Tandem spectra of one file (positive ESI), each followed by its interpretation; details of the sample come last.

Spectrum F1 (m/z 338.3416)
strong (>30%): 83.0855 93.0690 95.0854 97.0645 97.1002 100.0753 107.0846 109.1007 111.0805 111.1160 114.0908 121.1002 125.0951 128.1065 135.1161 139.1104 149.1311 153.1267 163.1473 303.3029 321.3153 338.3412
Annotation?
C22H44NO+; most likely C22H43NO as [M+H]+. No structure assigned. Class: Fatty Acyls. Retention 583 s.
Peak formulas, by exact mass: m/z 338.3412 C22H44NO+ (precursor); m/z 303.3029 C22H39+; m/z 163.1473 C12H19+; m/z 153.1267 C10H17O+; m/z 149.1311 C11H17+; m/z 139.1104 C9H15O+; m/z 135.1161 C10H15+; m/z 128.1065 C7H14NO+; m/z 125.0951 C8H13O+; m/z 121.1002 C9H13+; m/z 114.0908 C6H12NO+; m/z 111.1160 C8H15+; m/z 111.0805 C7H11O+; m/z 109.1007 C8H13+; m/z 107.0846 C8H11+; m/z 100.0753 C5H10NO+; m/z 97.1002 C7H13+; m/z 97.0645 C6H9O+; m/z 95.0854 C7H11+; m/z 93.0690 C7H9+; m/z 83.0855 C6H11+

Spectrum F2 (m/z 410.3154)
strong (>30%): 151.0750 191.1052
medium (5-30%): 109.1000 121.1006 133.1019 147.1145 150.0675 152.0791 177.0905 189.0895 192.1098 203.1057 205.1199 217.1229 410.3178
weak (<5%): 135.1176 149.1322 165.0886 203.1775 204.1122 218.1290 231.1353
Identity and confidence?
Small ions: 151.0750 C9H11O2+, 121.1006 C9H13+, 109.1000 C8H13+. No formula scored well. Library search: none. Retention 590 s.

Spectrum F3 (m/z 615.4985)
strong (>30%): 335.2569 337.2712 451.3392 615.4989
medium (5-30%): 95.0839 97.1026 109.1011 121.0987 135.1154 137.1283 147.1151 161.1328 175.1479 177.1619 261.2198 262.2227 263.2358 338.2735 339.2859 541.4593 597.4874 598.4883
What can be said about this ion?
Small ions: 147.1151 C11H15+, 135.1154 C10H15+, 109.1011 C8H13+. No formula scored well. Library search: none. Retention 595 s.

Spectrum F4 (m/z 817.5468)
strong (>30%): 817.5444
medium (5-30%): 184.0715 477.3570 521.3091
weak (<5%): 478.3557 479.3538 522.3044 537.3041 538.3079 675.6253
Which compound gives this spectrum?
Tentative composition C44H79N2NaO8P+. This ion alone may not settle the call. Retention 602 s.

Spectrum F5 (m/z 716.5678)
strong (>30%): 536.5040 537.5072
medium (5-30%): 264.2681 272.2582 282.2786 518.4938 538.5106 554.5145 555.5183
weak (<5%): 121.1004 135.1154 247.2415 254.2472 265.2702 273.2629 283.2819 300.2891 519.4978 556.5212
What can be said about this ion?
Ion formula C40H78NO9+; adduct and structure open. Retention 605 s.

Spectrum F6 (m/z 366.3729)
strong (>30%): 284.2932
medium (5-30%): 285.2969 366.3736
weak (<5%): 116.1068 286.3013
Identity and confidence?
[M+H]+ of C24H47NO; probably N-cyclohexyloctadecanamide, CCCCCCCCCCCCCCCCCC(=O)NC1CCCCC1 or a near isomer. Class: Fatty Acyls. Retention 608 s.
Possible structures for C24H47NO [M+H]+ (probability): 0.77 N-cyclohexyloctadecanamide, CCCCCCCCCCCCCCCCCC(=O)NC1CCCCC1; 0.23 not listed
Peak formulas, by exact mass: m/z 366.3736 C24H48NO+ (precursor); m/z 284.2932 C18H38NO+

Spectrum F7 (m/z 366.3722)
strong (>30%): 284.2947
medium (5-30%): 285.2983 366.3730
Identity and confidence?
Ion formula C24H48NO+; adduct and structure open. This scan alone may not settle the call. Retention 610 s.

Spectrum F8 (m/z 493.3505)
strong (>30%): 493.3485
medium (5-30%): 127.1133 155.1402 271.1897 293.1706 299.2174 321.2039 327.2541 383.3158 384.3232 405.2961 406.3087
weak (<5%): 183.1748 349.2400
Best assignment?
Tentative composition C27H50NaO6+. This scan alone may not settle the call. Retention 621 s.

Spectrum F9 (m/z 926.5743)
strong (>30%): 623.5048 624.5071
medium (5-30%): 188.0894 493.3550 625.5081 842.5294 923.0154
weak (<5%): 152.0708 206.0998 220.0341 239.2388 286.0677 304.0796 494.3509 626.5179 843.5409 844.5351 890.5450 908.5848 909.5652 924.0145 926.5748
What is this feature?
[M+H]+ of C49H84NO13P; a weak lead is CCC=CCC=CCC=CCC=CCC=CCC=CCCC(=O)OC(COC(=O)CCCCCCCCCCCCCCC)COP(=O)(O)OCCNCC1(O)OCC(O)C(O)C1O or something close to it. Class: Glycerophospholipids. Retention 623 s.
Possible structures for C49H84NO13P [M+H]+ (probability): 0.55 CCC=CCC=CCC=CCC=CCC=CCC=CCCC(=O)OC(COC(=O)CCCCCCCCCCCCCCC)COP(=O)(O)OCCNCC1(O)OCC(O)C(O)C1O; 0.45 not listed
Peak formulas, by exact mass: m/z 926.5748 C49H85NO13P+ (precursor); m/z 842.5294 C48H77NO9P+; m/z 623.5048 C34H71O9+

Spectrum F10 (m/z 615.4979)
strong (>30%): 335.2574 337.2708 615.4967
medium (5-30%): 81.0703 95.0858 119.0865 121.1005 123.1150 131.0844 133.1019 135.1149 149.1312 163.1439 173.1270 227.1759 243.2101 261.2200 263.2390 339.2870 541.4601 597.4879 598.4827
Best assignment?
Tentative composition C39H67O5+. Retention 626 s.
Peak formulas, by exact mass: m/z 615.4967 C39H67O5+ (precursor); m/z 541.4601 C36H61O3+; m/z 339.2870 C21H39O3+; m/z 337.2708 C21H37O3+; m/z 335.2574 C21H35O3+; m/z 261.2200 C18H29O+; m/z 243.2101 C18H27+; m/z 149.1312 C11H17+; m/z 131.0844 C10H11+; m/z 121.1005 C9H13+; m/z 95.0858 C7H11+; m/z 81.0703 C6H9+

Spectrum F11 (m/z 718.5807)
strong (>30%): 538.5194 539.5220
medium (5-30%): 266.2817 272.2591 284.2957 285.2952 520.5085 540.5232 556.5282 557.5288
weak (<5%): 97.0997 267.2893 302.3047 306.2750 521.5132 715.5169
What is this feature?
Ion formula C40H80NO9+; adduct and structure open. Retention 628 s.

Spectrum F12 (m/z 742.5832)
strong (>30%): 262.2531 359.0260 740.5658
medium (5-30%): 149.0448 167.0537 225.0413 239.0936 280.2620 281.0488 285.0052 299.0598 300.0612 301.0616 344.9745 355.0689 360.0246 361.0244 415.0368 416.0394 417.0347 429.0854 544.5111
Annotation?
Ion formula C42H80NO9+; adduct and structure open. This scan alone may not settle the call. Retention 629 s.

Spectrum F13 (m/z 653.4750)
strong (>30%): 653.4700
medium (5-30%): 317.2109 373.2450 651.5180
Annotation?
Tentative composition C39H66NaO6+. This scan alone may not settle the call. Retention 632 s.

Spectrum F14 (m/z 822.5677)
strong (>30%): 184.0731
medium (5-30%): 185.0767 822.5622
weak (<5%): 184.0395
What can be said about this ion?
Tentative composition C46H81NO9P+. This ion alone may not settle the call. Retention 633 s.
Peak formulas, by exact mass: m/z 822.5622 C46H81NO9P+ (precursor); m/z 184.0731 C5H15NO4P+

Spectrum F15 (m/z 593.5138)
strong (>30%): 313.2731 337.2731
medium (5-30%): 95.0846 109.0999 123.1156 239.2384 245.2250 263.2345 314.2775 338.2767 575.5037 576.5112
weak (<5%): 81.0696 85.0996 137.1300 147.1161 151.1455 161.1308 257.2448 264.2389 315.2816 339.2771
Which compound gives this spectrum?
Tentative composition C37H69O5+. Retention 636 s.
Peak formulas, by exact mass: m/z 337.2731 C21H37O3+; m/z 313.2731 C19H37O3+; m/z 263.2345 C18H31O+; m/z 245.2250 C18H29+; m/z 123.1156 C9H15+; m/z 109.0999 C8H13+; m/z 95.0846 C7H11+; m/z 81.0696 C6H9+

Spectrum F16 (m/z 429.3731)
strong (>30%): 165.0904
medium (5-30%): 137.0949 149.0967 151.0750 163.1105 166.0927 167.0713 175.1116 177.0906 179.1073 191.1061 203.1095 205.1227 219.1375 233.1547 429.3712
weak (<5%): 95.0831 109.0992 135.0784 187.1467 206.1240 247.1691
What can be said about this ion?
Tentative composition C29H49O2+. Retention 639 s.
Possible structures (probability): 0.30 Cc1c(C)c2c(c(C)c1O)C=CC(C)(CCCC(C)CCCC(C)CCCC(C)C)O2 as [M+H]+; 0.07 Tocopherylquinone, CC1=C(C)C(=O)C(CCC(C)(O)CCCC(C)CCCC(C)CCCC(C)C)=C(C)C1=O as [M+H-H2O]+; 0.63 not listed
Peak formulas, by exact mass: m/z 429.3712 C29H49O2+ (precursor); m/z 247.1691 C16H23O2+; m/z 219.1375 C14H19O2+; m/z 191.1061 C12H15O2+; m/z 177.0906 C11H13O2+; m/z 175.1116 C12H15O+; m/z 165.0904 C10H13O2+; m/z 163.1105 C11H15O+; m/z 151.0750 C9H11O2+; m/z 137.0949 C9H13O+

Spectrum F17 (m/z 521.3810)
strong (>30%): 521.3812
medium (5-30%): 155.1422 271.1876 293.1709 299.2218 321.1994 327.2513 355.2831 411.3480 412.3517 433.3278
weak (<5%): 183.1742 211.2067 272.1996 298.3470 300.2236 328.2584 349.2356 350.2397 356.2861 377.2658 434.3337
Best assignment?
Ion formula C29H54NaO6+; adduct and structure open. Retention 648 s.

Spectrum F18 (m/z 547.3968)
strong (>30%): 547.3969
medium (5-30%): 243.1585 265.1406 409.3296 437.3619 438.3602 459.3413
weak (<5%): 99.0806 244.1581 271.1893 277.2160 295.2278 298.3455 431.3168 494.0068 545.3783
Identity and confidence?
Tentative composition C31H56NaO6+. Retention 652 s.
Peak formulas, by exact mass: m/z 547.3969 C31H56NaO6+ (precursor); m/z 459.3413 C27H48NaO4+; m/z 437.3619 C27H49O4+; m/z 409.3296 C25H45O4+; m/z 277.2160 C18H29O2+; m/z 271.1893 C15H27O4+; m/z 243.1585 C13H23O4+; m/z 99.0806 C6H11O+

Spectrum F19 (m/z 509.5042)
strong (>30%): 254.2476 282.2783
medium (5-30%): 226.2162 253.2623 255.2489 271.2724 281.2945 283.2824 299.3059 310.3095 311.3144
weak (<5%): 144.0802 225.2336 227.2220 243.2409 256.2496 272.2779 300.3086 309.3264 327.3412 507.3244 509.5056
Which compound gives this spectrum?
[M+H]+ of C32H64N2O2; a weak lead is N-[2-(tetradecanoylamino)ethyl]hexadecanamide, CCCCCCCCCCCCCCCC(=O)NCCNC(=O)CCCCCCCCCCCCC or something close to it. Retention 670 s.
Possible structures for C32H64N2O2 [M+H]+ (probability): 0.50 N-[2-(tetradecanoylamino)ethyl]hexadecanamide, CCCCCCCCCCCCCCCC(=O)NCCNC(=O)CCCCCCCCCCCCC; 0.50 not listed
Peak formulas, by exact mass: m/z 509.5056 C32H65N2O2+ (precursor); m/z 310.3095 C20H40NO+; m/z 282.2783 C18H36NO+; m/z 281.2945 C18H37N2+; m/z 271.2724 C16H35N2O+; m/z 254.2476 C16H32NO+; m/z 253.2623 C16H33N2+; m/z 243.2409 C14H31N2O+; m/z 226.2162 C14H28NO+

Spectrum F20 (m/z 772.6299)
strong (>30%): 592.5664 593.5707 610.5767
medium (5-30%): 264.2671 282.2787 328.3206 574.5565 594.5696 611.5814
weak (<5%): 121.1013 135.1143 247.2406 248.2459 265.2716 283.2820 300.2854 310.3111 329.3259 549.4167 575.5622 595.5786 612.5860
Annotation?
Ion formula C44H86NO9+; adduct and structure open. Retention 674 s.

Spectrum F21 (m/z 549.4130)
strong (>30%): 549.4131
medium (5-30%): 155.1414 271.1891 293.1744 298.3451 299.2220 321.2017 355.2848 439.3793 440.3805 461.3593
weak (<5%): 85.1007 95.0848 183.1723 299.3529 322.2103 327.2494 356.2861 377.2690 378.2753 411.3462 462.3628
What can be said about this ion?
Small ions: 95.0848 C7H11+, 85.1007 C6H13+. No formula scored well. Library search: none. Retention 675 s.

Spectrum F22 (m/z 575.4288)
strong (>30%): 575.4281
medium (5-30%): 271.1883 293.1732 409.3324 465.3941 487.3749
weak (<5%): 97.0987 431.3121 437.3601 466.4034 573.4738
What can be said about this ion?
Ion formula C33H60NaO6+; adduct and structure open. Class: Glycerolipids. Retention 678 s.
Peak formulas, by exact mass: m/z 575.4281 C33H60NaO6+ (precursor); m/z 437.3601 C27H49O4+; m/z 431.3121 C25H44NaO4+; m/z 293.1732 C17H25O4+; m/z 271.1883 C15H27O4+

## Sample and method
Source given for the study: food metagenome
MS platform: maXis
Run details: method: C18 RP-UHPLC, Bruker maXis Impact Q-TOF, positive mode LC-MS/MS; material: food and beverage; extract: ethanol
Project: Global Foodomics dataset 3500
MassIVE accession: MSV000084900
